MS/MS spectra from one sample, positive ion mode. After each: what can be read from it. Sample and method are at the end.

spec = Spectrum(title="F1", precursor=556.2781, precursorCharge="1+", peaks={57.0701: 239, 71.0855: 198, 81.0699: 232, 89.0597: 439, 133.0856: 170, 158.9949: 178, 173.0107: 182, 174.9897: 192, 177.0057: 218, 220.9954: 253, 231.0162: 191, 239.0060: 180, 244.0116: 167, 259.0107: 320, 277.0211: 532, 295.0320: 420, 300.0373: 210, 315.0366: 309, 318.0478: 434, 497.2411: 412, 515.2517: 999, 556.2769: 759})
Low-mass fragments fit 133.0856 C6H13O3+, 89.0597 C4H9O2+, 81.0699 C6H9+, 71.0855 C5H11+, 57.0701 C4H9+. Observed at 8.2 min.

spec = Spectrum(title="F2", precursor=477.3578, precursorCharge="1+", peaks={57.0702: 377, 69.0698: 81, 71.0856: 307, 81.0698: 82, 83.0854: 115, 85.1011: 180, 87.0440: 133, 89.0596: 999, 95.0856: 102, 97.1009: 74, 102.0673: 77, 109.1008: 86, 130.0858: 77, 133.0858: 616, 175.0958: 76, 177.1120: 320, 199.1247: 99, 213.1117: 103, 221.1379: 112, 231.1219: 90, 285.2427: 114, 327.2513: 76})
Low-mass fragments fit 133.0858 C6H13O3+, 130.0858 C6H12NO2+, 109.1008 C8H13+, 97.1009 C7H13+, 95.0856 C7H11+, 89.0596 C4H9O2+, 87.0440 C4H7O2+, 85.1011 C6H13+, 83.0854 C6H11+, 81.0698 C6H9+, 71.0856 C5H11+, 69.0698 C5H9+, 57.0702 C4H9+. Observed at 7.8 min.

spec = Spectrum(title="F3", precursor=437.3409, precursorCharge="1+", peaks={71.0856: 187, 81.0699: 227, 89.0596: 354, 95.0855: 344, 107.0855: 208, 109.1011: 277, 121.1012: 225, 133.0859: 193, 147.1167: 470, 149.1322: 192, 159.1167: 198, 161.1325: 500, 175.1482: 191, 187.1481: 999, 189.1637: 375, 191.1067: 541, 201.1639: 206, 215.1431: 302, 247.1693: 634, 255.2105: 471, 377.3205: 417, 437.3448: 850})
Losses from the precursor: C2H4O2 to 377.3205. Low-mass fragments fit 161.1325 C12H17+, 159.1167 C12H15+, 149.1322 C11H17+, 147.1167 C11H15+, 133.0859 C6H13O3+, 121.1012 C9H13+, 109.1011 C8H13+, 107.0855 C8H11+, 95.0855 C7H11+, 89.0596 C4H9O2+, 81.0699 C6H9+, 71.0856 C5H11+. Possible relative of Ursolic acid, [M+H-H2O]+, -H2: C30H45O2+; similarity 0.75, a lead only. Observed at 8.1 min.

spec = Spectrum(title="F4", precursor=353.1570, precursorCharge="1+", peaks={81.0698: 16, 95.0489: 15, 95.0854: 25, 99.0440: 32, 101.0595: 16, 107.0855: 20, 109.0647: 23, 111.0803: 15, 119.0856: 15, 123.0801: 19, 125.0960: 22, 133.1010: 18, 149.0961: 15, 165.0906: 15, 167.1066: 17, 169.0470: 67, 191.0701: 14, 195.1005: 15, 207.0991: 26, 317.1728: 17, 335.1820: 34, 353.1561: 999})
Ion formula probably C16H26NaO7+. This ion alone may not settle the call. Estimated probability 0.57. Observed at 4.0 min.
Fragment ions: 81.0698: C6H9+ | 95.0489: C6H7O+ | 95.0854: C7H11+ | 99.0440: C5H7O2+ | 101.0595: C5H9O2+ | 107.0855: C8H11+ | 109.0647: C7H9O+ | 111.0803: C7H11O+ | 119.0856: C9H11+ | 123.0801: C8H11O+ | 125.0960: C8H13O+ | 133.1010: C10H13+ | 149.0961: C10H13O+ | 165.0906: C10H13O2+ | 167.1066: C10H15O2+ | 169.0470: C6H10NaO4+ | 191.0701: C11H11O3+ | 195.1005: C11H15O3+ | 207.0991: C10H16NaO3+ | 353.1561: C16H26NaO7+ precursor

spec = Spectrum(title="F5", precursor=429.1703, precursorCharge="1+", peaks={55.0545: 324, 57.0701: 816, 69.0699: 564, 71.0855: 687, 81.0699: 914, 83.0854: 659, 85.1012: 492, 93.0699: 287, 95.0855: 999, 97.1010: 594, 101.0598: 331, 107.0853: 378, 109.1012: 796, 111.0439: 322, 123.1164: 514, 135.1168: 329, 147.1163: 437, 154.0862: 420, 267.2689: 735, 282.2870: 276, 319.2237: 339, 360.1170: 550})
Low-mass fragments fit 154.0862 C8H12NO2+, 147.1163 C11H15+, 135.1168 C10H15+, 123.1164 C9H15+, 111.0439 C6H7O2+, 109.1012 C8H13+, 107.0853 C8H11+, 101.0598 C5H9O2+, 97.1010 C7H13+, 95.0855 C7H11+, 93.0699 C7H9+, 85.1012 C6H13+, 83.0854 C6H11+, 81.0699 C6H9+, 71.0855 C5H11+, 69.0699 C5H9+, 57.0701 C4H9+, 55.0545 C4H7+. Ranked ion formulas (unconfirmed): C27H25O5+ 0.16; C15H29N2O12+ 0.10. Observed at 8.3 min.

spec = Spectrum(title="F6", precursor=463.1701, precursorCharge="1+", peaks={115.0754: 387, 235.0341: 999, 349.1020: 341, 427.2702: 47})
Ion formula probably C18H33NaO10P+. Estimated probability 0.51. Observed at 6.1 min.
Fragment ions: 115.0754: C6H11O2+ | 235.0341: C6H13NaO6P+ | 349.1020: C12H23NaO8P+

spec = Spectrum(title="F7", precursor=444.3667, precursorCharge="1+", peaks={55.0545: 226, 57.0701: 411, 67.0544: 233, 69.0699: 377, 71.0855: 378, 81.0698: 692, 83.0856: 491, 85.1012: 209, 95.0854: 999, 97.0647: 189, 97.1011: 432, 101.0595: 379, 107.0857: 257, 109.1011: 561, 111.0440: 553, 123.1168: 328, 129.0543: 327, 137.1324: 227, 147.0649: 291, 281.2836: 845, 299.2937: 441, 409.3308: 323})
Ion C25H50NO5+, likely [M+NH4]+ of C25H46O5; structure open. Estimated probability 0.77. Observed at 8.2 min.
Fragment ions: 55.0545: C4H7+ | 57.0701: C4H9+ | 67.0544: C5H7+ | 69.0699: C5H9+ | 71.0855: C5H11+ | 81.0698: C6H9+ | 83.0856: C6H11+ | 85.1012: C6H13+ | 95.0854: C7H11+ | 97.0647: C6H9O+ | 97.1011: C7H13+ | 101.0595: C5H9O2+ | 107.0857: C8H11+ | 109.1011: C8H13+ | 111.0440: C6H7O2+ | 123.1168: C9H15+ | 129.0543: C6H9O3+ | 137.1324: C10H17+ | 147.0649: C6H11O4+ | 281.2836: C19H37O+ | 299.2937: C19H39O2+ | 409.3308: C25H45O4+

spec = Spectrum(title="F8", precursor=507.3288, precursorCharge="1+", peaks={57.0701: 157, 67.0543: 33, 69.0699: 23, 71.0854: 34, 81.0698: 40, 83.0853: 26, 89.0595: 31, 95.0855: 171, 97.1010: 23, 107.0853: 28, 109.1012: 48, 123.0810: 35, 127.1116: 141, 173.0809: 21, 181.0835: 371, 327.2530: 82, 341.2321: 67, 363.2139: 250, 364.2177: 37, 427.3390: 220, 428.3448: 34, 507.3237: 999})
Low-mass fragments fit 173.0809 C8H13O4+, 127.1116 C8H15O+, 109.1012 C8H13+, 107.0853 C8H11+, 97.1010 C7H13+, 95.0855 C7H11+, 89.0595 C4H9O2+, 83.0853 C6H11+, 81.0698 C6H9+, 71.0854 C5H11+, 69.0699 C5H9+, 67.0543 C5H7+, 57.0701 C4H9+. Ranked ion formulas (unconfirmed): C27H48NaO7+ 0.22. Observed at 8.6 min.

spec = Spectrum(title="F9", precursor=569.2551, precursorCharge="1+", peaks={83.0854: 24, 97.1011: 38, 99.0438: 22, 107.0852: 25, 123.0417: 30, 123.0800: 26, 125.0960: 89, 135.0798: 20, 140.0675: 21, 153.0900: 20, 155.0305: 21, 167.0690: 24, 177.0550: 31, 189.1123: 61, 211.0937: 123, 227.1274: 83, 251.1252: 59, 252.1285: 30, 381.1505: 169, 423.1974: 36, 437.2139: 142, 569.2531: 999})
Ion formula probably C26H42NaO12+. This scan alone may not settle the call. Estimated probability 0.70. Observed at 5.1 min.
Fragment ions: 83.0854: C6H11+ | 97.1011: C7H13+ | 99.0438: C5H7O2+ | 107.0852: C8H11+ | 123.0417: C5H8NaO2+ | 123.0800: C8H11O+ | 125.0960: C8H13O+ | 135.0798: C9H11O+ | 153.0900: C9H13O2+ | 155.0305: C5H8NaO4+ | 177.0550: C10H9O3+ | 189.1123: C9H17O4+ | 211.0937: C9H16NaO4+ | 227.1274: C12H19O4+ | 251.1252: C12H20NaO4+ | 381.1505: C17H26NaO8+ | 423.1974: C20H32NaO8+ | 437.2139: C21H34NaO8+ | 569.2531: C26H42NaO12+ precursor

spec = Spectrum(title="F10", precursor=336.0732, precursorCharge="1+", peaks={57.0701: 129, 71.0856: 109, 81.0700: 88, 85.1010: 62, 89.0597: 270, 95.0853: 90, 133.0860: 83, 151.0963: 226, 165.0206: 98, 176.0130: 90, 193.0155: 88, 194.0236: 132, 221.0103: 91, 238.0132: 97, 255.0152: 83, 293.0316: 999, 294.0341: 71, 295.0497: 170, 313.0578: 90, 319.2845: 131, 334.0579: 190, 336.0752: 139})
Low-mass fragments fit 151.0963 C6H15O4+, 133.0860 C6H13O3+, 95.0853 C7H11+, 89.0597 C4H9O2+, 85.1010 C6H13+, 81.0700 C6H9+, 71.0856 C5H11+, 57.0701 C4H9+. Observed at 6.8 min.

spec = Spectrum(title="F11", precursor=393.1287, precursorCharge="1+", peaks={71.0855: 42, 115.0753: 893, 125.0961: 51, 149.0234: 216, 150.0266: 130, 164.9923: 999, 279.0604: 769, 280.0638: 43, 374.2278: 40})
Low-mass fragments fit 125.0961 C8H13O+, 115.0753 C6H11O2+. Observed at 4.4 min.

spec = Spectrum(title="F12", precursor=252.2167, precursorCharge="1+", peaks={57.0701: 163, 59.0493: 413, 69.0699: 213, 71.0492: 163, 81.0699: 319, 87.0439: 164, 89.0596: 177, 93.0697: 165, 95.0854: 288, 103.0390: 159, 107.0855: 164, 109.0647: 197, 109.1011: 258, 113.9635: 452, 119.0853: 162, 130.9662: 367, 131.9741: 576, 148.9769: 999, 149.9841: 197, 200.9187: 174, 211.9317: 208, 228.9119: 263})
Unknown. Observed at 1.1 min.

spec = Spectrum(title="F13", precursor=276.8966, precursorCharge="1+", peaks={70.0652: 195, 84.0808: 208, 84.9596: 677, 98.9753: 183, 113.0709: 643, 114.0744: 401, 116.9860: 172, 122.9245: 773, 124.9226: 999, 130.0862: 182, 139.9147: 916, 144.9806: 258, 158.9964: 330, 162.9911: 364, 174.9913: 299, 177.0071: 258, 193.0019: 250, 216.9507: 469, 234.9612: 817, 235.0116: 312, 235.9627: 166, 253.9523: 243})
Reads as inorganic or metal-containing ion. This scan alone may not settle the call. Estimated probability 0.78. Observed at 0.2 min.

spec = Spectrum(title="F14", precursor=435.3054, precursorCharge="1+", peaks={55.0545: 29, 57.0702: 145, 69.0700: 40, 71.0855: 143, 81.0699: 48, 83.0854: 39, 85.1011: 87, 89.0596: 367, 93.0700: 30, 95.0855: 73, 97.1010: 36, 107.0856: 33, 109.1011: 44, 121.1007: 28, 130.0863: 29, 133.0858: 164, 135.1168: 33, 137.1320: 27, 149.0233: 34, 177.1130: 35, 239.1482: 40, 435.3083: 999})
Low-mass fragments fit 137.1320 C10H17+, 135.1168 C10H15+, 133.0858 C6H13O3+, 130.0863 C6H12NO2+, 121.1007 C9H13+, 109.1011 C8H13+, 107.0856 C8H11+, 97.1010 C7H13+, 95.0855 C7H11+, 93.0700 C7H9+, 89.0596 C4H9O2+, 85.1011 C6H13+, 83.0854 C6H11+, 81.0699 C6H9+, 71.0855 C5H11+, 69.0700 C5H9+, 57.0702 C4H9+, 55.0545 C4H7+. Ranked ion formulas (unconfirmed): C21H43N2O7+ 0.27. Observed at 7.8 min.

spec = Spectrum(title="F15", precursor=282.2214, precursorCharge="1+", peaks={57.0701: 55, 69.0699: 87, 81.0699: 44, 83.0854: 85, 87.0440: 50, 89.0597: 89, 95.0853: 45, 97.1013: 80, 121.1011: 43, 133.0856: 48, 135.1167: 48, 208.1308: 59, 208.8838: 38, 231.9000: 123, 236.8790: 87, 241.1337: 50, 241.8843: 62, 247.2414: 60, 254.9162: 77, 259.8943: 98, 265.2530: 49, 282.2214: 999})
Ion formula probably C20H28N+. This spectrum alone may not be enough to confirm it. Observed at 9.7 min.

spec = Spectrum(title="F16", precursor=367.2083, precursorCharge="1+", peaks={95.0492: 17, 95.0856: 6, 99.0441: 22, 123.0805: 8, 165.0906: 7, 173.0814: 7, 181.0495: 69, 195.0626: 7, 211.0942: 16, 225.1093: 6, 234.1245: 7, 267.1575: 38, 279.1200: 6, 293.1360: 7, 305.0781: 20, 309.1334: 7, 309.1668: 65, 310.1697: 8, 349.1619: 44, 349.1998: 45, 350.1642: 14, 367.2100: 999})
Ion C18H32NaO6+, likely [M+Na]+ of C18H32O6; structure open. Estimated probability 0.88. Observed at 3.0 min.
Fragment ions: 95.0492: C6H7O+ | 95.0856: C7H11+ | 99.0441: C5H7O2+ | 123.0805: C8H11O+ | 165.0906: C10H13O2+ | 173.0814: C8H13O4+ | 181.0495: C9H9O4+ | 195.0626: C8H12NaO4+ | 211.0942: C9H16NaO4+ | 225.1093: C10H18NaO4+ | 267.1575: C13H24NaO4+ | 279.1200: C13H20NaO5+ | 293.1360: C14H22NaO5+ | 309.1668: C15H26NaO5+ | 367.2100: C18H32NaO6+ precursor

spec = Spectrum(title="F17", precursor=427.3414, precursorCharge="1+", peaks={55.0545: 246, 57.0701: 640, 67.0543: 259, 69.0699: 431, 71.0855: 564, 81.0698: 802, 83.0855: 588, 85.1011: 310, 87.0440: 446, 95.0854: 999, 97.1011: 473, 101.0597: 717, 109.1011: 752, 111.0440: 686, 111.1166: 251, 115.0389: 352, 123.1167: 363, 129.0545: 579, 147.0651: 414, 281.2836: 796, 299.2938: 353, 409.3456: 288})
Losses from the precursor: C6H10O4 to 281.2836. Ranked ion formulas (unconfirmed): C25H47O5+ 0.89. If right, neutral C25H46O5, [M+H]+. Assuming C25H47O5+: main product ions: 299.2938 C19H39O2+, 281.2836 C19H37O+, 147.0651 C6H11O4+, 129.0545 C6H9O3+, 123.1167 C9H15+, 115.0389 C5H7O3+, 111.1166 C8H15+, 111.0440 C6H7O2+, 109.1011 C8H13+, 101.0597 C5H9O2+, 97.1011 C7H13+, 95.0854 C7H11+, 87.0440 C4H7O2+, 85.1011 C6H13+, 83.0855 C6H11+, 81.0698 C6H9+, 71.0855 C5H11+, 69.0699 C5H9+, 67.0543 C5H7+, 57.0701 C4H9+, 55.0545 C4H7+. Observed at 8.2 min.

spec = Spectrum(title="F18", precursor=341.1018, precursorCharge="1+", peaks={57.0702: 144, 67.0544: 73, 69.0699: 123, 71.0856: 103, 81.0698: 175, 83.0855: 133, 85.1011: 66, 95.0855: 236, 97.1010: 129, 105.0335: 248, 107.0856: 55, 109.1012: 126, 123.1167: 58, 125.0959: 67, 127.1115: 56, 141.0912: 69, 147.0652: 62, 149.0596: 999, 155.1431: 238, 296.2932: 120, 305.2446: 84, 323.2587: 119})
Ion formula probably C19H17O6+. Estimated probability 0.83. Observed at 6.7 min.
Fragment ions: 57.0702: C4H9+ | 67.0544: C5H7+ | 69.0699: C5H9+ | 81.0698: C6H9+ | 95.0855: C7H11+ | 105.0335: C7H5O+ | 107.0856: C8H11+ | 149.0596: C9H9O2+

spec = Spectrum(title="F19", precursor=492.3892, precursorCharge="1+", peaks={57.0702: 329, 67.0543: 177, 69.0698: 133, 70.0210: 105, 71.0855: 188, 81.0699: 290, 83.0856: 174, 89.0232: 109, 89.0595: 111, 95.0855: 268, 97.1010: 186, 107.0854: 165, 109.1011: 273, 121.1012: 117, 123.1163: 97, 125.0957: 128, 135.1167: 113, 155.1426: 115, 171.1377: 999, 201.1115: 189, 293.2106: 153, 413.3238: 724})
Ion formula probably C26H54NO7+. This ion alone may not settle the call. Estimated probability 0.72. Observed at 8.1 min.
Fragment ions: 57.0702: C4H9+ | 67.0543: C5H7+ | 69.0698: C5H9+ | 71.0855: C5H11+ | 81.0699: C6H9+ | 83.0856: C6H11+ | 89.0232: C3H5O3+ | 95.0855: C7H11+ | 97.1010: C7H13+ | 107.0854: C8H11+ | 109.1011: C8H13+ | 121.1012: C9H13+ | 123.1163: C9H15+ | 125.0957: C8H13O+ | 135.1167: C10H15+ | 155.1426: C10H19O+ | 171.1377: C10H19O2+ | 201.1115: C10H17O4+

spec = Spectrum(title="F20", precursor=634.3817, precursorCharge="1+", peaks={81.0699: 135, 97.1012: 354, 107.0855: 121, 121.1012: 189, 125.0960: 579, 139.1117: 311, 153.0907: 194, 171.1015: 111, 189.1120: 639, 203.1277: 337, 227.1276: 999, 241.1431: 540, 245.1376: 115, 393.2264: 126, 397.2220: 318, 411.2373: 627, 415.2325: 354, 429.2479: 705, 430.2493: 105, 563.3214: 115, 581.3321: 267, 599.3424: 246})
Ion formula probably C31H56NO12+. Observed at 6.0 min.
Fragment ions: 81.0699: C6H9+ | 97.1012: C7H13+ | 107.0855: C8H11+ | 121.1012: C9H13+ | 125.0960: C8H13O+ | 139.1117: C9H15O+ | 153.0907: C9H13O2+ | 171.1015: C9H15O3+ | 189.1120: C9H17O4+ | 203.1277: C10H19O4+ | 227.1276: C12H19O4+ | 241.1431: C13H21O4+ | 245.1376: C12H21O5+ | 397.2220: C21H33O7+ | 411.2373: C22H35O7+ | 415.2325: C21H35O8+ | 429.2479: C22H37O8+ | 563.3214: C31H47O9+ | 581.3321: C31H49O10+ | 599.3424: C31H51O11+

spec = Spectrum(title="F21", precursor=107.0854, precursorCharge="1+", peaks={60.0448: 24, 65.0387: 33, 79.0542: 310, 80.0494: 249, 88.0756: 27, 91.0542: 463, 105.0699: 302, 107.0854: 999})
Ion formula probably C8H11+. Estimated probability 0.75. Observed at 5.7 min.
Fragment ions: 65.0387: C5H5+ | 79.0542: C6H7+ | 91.0542: C7H7+ | 107.0854: C8H11+ precursor

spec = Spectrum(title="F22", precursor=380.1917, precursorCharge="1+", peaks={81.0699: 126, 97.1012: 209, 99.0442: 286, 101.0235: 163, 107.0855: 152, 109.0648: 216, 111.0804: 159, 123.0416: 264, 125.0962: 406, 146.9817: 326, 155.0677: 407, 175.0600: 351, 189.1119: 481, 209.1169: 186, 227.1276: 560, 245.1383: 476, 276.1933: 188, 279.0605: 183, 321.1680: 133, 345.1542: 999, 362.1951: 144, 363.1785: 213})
Ion formula probably C16H30NO9+. Observed at 3.8 min.
Fragment ions: 81.0699: C6H9+ | 97.1012: C7H13+ | 99.0442: C5H7O2+ | 101.0235: C4H5O3+ | 107.0855: C8H11+ | 109.0648: C7H9O+ | 111.0804: C7H11O+ | 125.0962: C8H13O+ | 175.0600: C7H11O5+ | 189.1119: C9H17O4+ | 227.1276: C12H19O4+ | 245.1383: C12H21O5+ | 345.1542: C16H25O8+

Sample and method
Source given for the study: built environment
Mass spectrometer: Q Exactive
Preparation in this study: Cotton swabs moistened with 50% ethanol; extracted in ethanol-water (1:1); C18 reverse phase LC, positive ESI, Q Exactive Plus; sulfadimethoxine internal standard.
Setting: research building
Surface location: 1st floor directory by grand staircase
Material: plastic surface swab
Method: C18 positive ESI Q Exactive Plus
Extract: 50% ethanol
Study: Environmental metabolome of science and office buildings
Tags: built environment
